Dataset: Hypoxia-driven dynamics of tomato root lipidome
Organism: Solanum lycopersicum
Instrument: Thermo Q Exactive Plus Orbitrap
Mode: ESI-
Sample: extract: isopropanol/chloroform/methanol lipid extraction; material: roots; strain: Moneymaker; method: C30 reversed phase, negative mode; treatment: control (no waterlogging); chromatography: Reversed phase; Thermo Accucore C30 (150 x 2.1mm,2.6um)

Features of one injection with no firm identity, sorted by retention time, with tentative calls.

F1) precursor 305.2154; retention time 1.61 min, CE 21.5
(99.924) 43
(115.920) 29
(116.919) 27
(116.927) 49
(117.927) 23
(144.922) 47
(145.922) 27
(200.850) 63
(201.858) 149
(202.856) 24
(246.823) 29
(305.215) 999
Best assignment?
Tentative composition C16H33O3S-. The spectrum may be mixed.

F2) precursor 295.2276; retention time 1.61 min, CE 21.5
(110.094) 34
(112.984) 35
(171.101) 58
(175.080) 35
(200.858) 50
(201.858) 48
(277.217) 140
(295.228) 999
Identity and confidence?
Composition C18H31O3-; not identified further. The spectrum may be mixed.

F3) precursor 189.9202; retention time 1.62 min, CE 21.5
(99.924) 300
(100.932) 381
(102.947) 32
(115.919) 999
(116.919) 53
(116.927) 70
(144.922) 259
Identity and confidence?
Likely inorganic or metal-containing ion.
